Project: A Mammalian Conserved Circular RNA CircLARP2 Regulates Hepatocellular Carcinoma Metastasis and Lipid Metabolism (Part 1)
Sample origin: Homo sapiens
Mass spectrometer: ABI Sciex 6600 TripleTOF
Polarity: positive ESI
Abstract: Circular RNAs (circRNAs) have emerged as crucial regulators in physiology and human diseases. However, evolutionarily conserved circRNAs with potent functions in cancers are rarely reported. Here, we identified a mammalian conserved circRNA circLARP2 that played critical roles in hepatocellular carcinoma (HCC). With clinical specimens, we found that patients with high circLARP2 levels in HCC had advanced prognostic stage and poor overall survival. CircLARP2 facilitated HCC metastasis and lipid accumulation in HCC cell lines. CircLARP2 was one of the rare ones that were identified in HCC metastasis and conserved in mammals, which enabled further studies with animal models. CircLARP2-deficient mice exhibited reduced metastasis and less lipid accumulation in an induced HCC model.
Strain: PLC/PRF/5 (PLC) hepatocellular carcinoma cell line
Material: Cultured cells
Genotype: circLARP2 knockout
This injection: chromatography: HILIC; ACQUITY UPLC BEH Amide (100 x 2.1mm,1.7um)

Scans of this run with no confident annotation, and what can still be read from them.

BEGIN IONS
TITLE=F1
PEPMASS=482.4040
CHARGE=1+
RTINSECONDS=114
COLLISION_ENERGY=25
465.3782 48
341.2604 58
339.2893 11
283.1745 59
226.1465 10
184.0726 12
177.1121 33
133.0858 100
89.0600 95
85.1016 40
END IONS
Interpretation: Precursor loses NH3 to 465.3782. Small ions: 133.0858 C6H13O3+, 89.0600 C4H9O2+, 85.1016 C6H13+. No confident formula. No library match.

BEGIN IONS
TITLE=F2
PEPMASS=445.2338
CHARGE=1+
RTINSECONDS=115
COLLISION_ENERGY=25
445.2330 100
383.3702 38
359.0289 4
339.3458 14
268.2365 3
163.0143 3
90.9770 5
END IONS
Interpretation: Ion formula probably C24H38KO5+. This ion alone may not settle the call.

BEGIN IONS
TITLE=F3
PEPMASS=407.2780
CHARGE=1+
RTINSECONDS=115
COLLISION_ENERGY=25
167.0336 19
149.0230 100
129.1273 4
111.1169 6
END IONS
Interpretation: C24H39O5+; most likely C24H38O5 as [M+H]+. No structure assigned. Confidence 0.99.
Chance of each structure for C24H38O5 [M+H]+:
  CCCCC(CC)COC(=O)c1ccccc1C(=O)OCC(CC)CC(O)CC, p=0.05
  CCCCCCCCOC(=O)c1ccccc1C(=O)OCCCCCCCCO (in silico), p=0.05
  something else, p=0.90
Peak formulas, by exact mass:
  m/z 167.0336 C8H7O4+
  m/z 149.0230 C8H5O3+
  m/z 129.1273 C8H17O+
  m/z 111.1169 C8H15+

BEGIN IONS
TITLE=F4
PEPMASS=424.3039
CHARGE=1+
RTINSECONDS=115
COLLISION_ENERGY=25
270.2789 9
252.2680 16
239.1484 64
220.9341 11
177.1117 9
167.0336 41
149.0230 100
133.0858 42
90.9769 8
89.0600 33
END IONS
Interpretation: C24H42NO5+; most likely C24H38O5 as [M+NH4]+. No structure assigned. Confidence 0.74.
Peak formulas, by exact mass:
  m/z 270.2789 C17H36NO+ (loss of C7H6O4)
  m/z 252.2680 C17H34N+ (loss of C7H8O5)
  m/z 167.0336 C8H7O4+
  m/z 149.0230 C8H5O3+

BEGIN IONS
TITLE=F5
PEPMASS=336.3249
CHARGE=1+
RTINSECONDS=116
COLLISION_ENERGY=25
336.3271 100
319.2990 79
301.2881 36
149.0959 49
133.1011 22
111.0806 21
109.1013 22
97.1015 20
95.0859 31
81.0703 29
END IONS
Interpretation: Ion formula probably C22H42NO+. Confidence 0.89.
Peak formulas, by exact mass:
  m/z 336.3271 C22H42NO+ (precursor)
  m/z 319.2990 C22H39O+ (loss of NH3)
  m/z 149.0959 C10H13O+ (loss of C12H29N)
  m/z 133.1011 C10H13+
  m/z 111.0806 C7H11O+
  m/z 109.1013 C8H13+
  m/z 97.1015 C7H13+
  m/z 95.0859 C7H11+
  m/z 81.0703 C6H9+

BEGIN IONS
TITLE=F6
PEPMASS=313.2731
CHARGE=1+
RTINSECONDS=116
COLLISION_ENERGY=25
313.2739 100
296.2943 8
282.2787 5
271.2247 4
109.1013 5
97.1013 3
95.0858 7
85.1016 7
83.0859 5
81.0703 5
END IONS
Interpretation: The ion is C19H37O3+. May be an in-source fragment. Confidence 0.99.
Peak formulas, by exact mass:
  m/z 313.2739 C19H37O3+ (precursor)
  m/z 109.1013 C8H13+
  m/z 97.1013 C7H13+
  m/z 95.0858 C7H11+
  m/z 85.1016 C6H13+
  m/z 83.0859 C6H11+
  m/z 81.0703 C6H9+

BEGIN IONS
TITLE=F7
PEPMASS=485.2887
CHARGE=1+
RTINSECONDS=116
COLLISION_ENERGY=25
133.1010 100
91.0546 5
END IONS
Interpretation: [M+H]+ of C29H40O6, probably CCCc1ccc(C2OC(C(O)CO)C3OC(c4ccc(CCC)cc4)OC(CCC)C3O2)cc1. Likely class: Benzene and substituted derivatives. Confidence 0.86.
Chance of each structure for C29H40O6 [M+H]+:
  CCCc1ccc(C2OC(C(O)CO)C3OC(c4ccc(CCC)cc4)OC(CCC)C3O2)cc1, p=0.86
  something else, p=0.14
Peak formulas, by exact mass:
  m/z 133.1010 C10H13+
  m/z 91.0546 C7H7+ benzyl/tropylium

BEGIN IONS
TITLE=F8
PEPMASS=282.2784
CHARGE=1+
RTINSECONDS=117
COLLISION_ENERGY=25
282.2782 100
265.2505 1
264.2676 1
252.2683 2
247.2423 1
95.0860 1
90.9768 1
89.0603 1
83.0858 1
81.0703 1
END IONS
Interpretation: Probably SPB 18:1;O2, C18H37NO2, as [M+H-H2O]+. Confidence 0.75.
Peak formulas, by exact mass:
  m/z 282.2782 C18H36NO+ (precursor)
  m/z 252.2683 C17H34N+ (loss of CH2O)
  m/z 247.2423 C18H31+ (loss of H2O + NH3)
  m/z 95.0860 C7H11+ (loss of C11H25NO)
  m/z 83.0858 C6H11+ (loss of C12H25NO)
  m/z 81.0703 C6H9+

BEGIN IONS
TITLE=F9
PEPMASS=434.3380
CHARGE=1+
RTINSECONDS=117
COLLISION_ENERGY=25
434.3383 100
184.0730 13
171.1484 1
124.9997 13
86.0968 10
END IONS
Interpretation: C23H49NO4P+; most likely C23H48NO4P as [M+H]+. No structure assigned. Likely class: Organonitrogen compounds. Confidence 0.82.
Chance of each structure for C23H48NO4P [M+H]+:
  oleylphosphocholine, CCCCCCCCC=CCCCCCCCCOP(=O)([O-])OCC[N+](C)(C)C, p=0.30
  something else, p=0.70
Peak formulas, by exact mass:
  m/z 434.3383 C23H49NO4P+ (precursor)
  m/z 184.0730 C5H15NO4P+
  m/z 124.9997 C2H6O4P+
  m/z 86.0968 C5H12N+

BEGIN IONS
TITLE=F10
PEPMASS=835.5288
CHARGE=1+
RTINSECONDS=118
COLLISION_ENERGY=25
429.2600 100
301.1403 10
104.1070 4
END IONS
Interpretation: Ion formula probably C48H76NaO10+. Confidence 0.81.
Peak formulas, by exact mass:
  m/z 429.2600 C24H38NaO5+
  m/z 301.1403 C16H22NaO4+

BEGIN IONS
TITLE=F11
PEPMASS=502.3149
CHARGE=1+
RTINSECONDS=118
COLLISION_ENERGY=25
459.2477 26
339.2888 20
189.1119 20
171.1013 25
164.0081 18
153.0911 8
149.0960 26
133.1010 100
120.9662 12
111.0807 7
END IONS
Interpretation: [M+NH4]+ of C29H40O6, probably CCCc1ccc(C2OC(C(O)CO)C3OC(c4ccc(CCC)cc4)OC(CCC)C3O2)cc1. Confidence 0.76.
Chance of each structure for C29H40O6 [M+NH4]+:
  CCCc1ccc(C2OC(C(O)CO)C3OC(c4ccc(CCC)cc4)OC(CCC)C3O2)cc1, p=0.76
  something else, p=0.24
Peak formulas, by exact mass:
  m/z 339.2888 C21H39O3+ (loss of C8H5NO3)
  m/z 189.1119 C9H17O4+
  m/z 171.1013 C9H15O3+
  m/z 153.0911 C9H13O2+
  m/z 149.0960 C10H13O+
  m/z 133.1010 C10H13+
  m/z 111.0807 C7H11O+

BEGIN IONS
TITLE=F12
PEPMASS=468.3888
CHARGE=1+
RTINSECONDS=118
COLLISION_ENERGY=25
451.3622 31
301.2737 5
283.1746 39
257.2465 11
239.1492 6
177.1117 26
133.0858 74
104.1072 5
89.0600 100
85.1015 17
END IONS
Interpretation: C24H54NO7+; most likely C24H50O7 as [M+NH4]+. No structure assigned. Confidence 0.82.
Chance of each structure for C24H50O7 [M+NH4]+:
  Hexaethylene glycol monododecyl ether, CCCCCCCCCCCCOCCOCCOCCOCCOCCOCCO, p=0.38
  CCCCCCCCCCC(C)OCCOCCOCCOCCOCCOCCO (in silico), p=0.05
  something else, p=0.57
Peak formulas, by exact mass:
  m/z 451.3622 C24H51O7+ (loss of NH3)
  m/z 283.1746 C12H27O7+ (loss of C12H27N)
  m/z 239.1492 C10H23O6+
  m/z 85.1015 C6H13+

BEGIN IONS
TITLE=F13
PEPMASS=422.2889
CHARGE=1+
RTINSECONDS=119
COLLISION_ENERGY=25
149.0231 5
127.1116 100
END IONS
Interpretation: Ion formula probably C24H40NO5+. Confidence 0.59. The spectrum may be mixed.
Peak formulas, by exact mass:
  m/z 149.0231 C8H5O3+
  m/z 127.1116 C8H15O+

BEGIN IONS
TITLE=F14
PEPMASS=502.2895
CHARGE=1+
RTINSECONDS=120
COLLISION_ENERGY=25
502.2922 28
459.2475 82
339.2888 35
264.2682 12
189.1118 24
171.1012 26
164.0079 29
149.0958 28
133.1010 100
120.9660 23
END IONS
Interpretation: C23H46NNaO7P+; most likely C23H46NO7P as [M+Na]+. No structure assigned. Likely class: Glycerophospholipids. Confidence 0.98. The spectrum may be mixed.
Peak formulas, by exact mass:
  m/z 502.2922 C23H46NNaO7P+ (precursor)
  m/z 459.2475 C21H41NaO7P+ (loss of C2H5N)
  m/z 339.2888 C21H39O3+ (loss of C2H7NNaO4P)
  m/z 264.2682 C18H34N+
  m/z 189.1118 C9H17O4+
  m/z 171.1012 C9H15O3+
  m/z 164.0079 C2H8NNaO4P+
  m/z 149.0958 C10H13O+
  m/z 133.1010 C10H13+

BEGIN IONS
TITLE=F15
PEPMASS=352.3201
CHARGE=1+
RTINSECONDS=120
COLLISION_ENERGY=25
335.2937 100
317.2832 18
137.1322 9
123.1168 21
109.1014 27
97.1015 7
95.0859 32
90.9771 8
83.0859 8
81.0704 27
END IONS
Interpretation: C22H42NO2+; most likely C22H38O2 as [M+NH4]+. No structure assigned. Likely class: Fatty Acyls. Confidence 0.87.
Peak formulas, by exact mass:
  m/z 335.2937 C22H39O2+ (loss of NH3)
  m/z 317.2832 C22H37O+ (loss of H2O + NH3)
  m/z 137.1322 C10H17+
  m/z 123.1168 C9H15+
  m/z 109.1014 C8H13+
  m/z 97.1015 C7H13+
  m/z 95.0859 C7H11+
  m/z 83.0859 C6H11+
  m/z 81.0704 C6H9+
